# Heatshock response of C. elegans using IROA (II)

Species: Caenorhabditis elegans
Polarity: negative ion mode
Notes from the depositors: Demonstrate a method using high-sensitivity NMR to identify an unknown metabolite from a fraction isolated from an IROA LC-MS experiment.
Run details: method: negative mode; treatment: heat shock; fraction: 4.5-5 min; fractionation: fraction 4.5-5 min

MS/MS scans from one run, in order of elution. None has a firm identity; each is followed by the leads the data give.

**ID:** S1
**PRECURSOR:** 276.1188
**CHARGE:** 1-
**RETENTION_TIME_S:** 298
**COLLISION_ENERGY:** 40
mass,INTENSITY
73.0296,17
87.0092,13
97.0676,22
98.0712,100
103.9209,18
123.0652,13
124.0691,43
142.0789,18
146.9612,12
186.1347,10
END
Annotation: No annotation.

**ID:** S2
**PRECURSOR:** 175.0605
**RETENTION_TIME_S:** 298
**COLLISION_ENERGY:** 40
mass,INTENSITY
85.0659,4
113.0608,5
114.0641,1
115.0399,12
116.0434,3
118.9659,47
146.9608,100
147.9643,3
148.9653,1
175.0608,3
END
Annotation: Not annotated. The spectrum may be mixed.

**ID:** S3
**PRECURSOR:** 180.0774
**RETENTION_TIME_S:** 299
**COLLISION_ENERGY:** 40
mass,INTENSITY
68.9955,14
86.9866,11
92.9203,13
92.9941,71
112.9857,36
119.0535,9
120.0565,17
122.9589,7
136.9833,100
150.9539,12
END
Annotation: Unassigned. The spectrum may be mixed.

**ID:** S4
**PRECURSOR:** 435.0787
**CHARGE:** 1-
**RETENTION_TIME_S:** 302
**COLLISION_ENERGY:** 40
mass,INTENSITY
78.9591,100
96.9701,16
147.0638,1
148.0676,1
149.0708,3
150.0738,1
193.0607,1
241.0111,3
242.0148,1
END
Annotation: Likely inorganic or metal-containing ion.

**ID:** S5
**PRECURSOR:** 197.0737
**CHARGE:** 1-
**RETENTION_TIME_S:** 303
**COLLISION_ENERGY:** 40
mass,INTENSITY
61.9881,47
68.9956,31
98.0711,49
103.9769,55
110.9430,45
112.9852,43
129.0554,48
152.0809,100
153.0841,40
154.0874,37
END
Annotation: Unassigned.

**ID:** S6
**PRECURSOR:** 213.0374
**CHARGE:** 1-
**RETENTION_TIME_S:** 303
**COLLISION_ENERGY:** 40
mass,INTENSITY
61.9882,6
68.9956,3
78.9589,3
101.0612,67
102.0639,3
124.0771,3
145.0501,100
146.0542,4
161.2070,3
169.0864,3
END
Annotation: Best ion formula, uncertain: C7H10NaO6-. Another ion of the same compound would help confirm this.
Peak assignments: 101.0612: C5H9O2-; 145.0501: C6H9O4- loss of CHNaO2

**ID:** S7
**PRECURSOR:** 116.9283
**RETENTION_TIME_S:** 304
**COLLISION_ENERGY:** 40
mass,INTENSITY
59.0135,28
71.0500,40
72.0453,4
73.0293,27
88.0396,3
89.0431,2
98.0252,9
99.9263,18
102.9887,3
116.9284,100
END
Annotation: Not annotated. The spectrum may be mixed.

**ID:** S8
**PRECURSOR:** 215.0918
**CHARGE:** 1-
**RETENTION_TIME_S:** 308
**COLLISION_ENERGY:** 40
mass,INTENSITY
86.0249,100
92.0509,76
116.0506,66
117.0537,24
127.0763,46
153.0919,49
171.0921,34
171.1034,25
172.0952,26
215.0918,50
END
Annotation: Best ion formula, uncertain: C10H15O5-. The call may need more than this one scan. Some main peaks are unassigned, so the spectrum may be mixed.

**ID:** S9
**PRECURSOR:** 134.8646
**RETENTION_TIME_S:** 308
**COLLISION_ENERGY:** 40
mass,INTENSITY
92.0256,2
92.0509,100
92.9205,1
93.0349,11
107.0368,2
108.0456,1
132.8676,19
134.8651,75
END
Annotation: Likely inorganic or metal-containing ion. This scan alone may not settle the call.

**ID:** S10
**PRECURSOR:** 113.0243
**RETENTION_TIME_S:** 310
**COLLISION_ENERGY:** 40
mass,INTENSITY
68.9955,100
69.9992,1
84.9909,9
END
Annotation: Best ion formula, uncertain: C5H5O3-. Some main peaks are unassigned, so the spectrum may be mixed. The spectrum may be mixed.

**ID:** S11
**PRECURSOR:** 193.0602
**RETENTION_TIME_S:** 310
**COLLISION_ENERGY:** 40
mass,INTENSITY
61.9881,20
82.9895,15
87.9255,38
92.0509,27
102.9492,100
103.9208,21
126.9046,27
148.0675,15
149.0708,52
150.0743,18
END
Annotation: Mass differences fit CO2 to 149.0708.

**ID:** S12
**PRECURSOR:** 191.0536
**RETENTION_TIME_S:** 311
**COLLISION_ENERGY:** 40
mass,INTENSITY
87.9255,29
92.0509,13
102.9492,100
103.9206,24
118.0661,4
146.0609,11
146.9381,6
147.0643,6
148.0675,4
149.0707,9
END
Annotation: Ion formula C10H8NO3-; adduct and structure open. What was isolated is the M+1 isotope of that ion. The spectrum may be mixed.

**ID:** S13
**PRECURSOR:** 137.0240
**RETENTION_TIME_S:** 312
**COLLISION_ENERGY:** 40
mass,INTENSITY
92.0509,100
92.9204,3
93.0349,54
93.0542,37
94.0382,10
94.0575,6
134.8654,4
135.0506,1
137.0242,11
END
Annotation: Ion C7H5O3-, likely [M-H]- of C7H6O3; structure open. Some main peaks are unassigned, so the spectrum may be mixed. The spectrum may be mixed.

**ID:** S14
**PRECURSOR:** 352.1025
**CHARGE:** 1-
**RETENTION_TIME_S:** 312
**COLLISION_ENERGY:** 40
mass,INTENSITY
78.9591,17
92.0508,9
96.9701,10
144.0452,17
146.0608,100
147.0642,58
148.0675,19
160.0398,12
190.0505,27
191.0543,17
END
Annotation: Mass differences fit C6H10O5 to 190.0505.

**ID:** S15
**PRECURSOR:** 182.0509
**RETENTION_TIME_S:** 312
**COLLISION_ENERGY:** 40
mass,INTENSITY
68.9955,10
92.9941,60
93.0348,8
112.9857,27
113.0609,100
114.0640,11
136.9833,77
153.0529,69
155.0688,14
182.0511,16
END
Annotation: Unassigned.

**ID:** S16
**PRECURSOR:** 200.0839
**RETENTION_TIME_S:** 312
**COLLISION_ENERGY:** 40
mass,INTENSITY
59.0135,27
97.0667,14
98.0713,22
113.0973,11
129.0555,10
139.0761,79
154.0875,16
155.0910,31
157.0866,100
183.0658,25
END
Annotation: No annotation.

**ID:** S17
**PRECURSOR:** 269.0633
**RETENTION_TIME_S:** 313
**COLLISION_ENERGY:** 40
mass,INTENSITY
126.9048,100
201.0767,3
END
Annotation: Best ion formula, uncertain: C10H14NaO7-. Another ion of the same compound would help confirm this. Some main peaks are unassigned, so the spectrum may be mixed. The spectrum may be mixed.

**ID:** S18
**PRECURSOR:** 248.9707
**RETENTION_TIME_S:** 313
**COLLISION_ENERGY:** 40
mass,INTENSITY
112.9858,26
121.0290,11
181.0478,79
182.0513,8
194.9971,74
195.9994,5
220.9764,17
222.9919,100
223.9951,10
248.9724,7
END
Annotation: Not annotated. The spectrum may be mixed.

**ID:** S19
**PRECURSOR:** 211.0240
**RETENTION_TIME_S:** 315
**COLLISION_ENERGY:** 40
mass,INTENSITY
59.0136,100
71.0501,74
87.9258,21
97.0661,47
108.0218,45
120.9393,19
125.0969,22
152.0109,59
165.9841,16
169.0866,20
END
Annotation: Ion formula C9H7O6-; adduct and structure open.

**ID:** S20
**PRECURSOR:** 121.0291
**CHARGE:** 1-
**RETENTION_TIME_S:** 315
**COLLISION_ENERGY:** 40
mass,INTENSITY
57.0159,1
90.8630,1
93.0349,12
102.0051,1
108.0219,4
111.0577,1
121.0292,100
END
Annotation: Tentatively 2-Hydroxybenzaldehyde, O=Cc1ccccc1O (C7H6O2, [M-H]-).
Peak assignments: 93.0349: C6H5O- loss of CO; 108.0219: C6H4O2-•; 121.0292: C7H5O2- precursor
Candidates for C7H6O2 [M-H]-, with the chance of each: 2-Hydroxybenzaldehyde, O=Cc1ccccc1O 0.53; 3-Hydroxybenzaldehyde, O=Cc1cccc(O)c1 0.09; something else 0.38

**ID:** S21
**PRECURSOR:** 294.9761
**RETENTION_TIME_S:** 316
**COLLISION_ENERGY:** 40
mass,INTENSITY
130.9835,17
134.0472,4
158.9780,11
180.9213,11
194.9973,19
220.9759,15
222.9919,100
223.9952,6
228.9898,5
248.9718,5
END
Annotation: Mass differences fit C2H2O3 to 220.9759. Formula candidates: C8H7O10S-, score 0.27.

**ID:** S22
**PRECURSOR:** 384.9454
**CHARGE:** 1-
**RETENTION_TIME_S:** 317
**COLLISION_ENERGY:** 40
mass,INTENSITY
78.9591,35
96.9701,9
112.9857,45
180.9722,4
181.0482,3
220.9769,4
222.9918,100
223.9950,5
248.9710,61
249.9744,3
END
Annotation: Likely inorganic or metal-containing ion.

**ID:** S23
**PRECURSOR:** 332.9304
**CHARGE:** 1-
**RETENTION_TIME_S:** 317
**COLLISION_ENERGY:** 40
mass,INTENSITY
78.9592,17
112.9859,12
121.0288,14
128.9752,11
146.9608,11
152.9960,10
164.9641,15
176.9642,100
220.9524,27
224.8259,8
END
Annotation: Likely inorganic or metal-containing ion.

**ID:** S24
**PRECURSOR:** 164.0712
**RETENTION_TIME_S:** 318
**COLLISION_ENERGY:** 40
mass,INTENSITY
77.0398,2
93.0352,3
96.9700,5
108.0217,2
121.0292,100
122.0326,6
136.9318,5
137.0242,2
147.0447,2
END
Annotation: Unknown.

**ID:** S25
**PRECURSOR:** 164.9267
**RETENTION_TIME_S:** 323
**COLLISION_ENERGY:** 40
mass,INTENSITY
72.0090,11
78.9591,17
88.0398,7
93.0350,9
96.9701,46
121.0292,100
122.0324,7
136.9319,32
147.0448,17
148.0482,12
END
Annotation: Mass differences fit CO to 136.9319. The spectrum may be mixed.

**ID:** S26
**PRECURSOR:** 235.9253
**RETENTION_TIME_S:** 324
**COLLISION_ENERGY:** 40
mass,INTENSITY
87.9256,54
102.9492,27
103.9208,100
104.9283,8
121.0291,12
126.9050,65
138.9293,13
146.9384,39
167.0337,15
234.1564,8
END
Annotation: Likely inorganic or metal-containing ion.

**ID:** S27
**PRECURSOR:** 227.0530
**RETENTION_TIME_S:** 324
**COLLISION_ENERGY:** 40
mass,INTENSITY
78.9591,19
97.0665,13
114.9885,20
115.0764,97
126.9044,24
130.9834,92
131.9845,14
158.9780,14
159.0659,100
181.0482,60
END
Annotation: Mass differences fit CH2O2 to 181.0482. The spectrum may be mixed.

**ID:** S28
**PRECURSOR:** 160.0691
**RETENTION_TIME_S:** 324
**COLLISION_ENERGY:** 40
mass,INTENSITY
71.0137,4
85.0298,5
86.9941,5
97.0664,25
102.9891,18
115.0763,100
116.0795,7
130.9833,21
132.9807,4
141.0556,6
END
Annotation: No confident match or formula.

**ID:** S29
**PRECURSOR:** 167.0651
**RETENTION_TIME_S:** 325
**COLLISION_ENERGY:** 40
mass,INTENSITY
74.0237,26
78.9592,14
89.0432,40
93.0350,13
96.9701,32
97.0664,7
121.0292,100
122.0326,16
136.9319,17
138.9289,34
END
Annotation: No annotation. The spectrum may be mixed.

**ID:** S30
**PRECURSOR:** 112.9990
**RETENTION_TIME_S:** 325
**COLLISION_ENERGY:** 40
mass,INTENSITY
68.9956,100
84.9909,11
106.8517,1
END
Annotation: Best ion formula, uncertain: C3HN2O3-. This scan alone may not settle the call. Some main peaks are unassigned, so the spectrum may be mixed. The spectrum may be mixed.
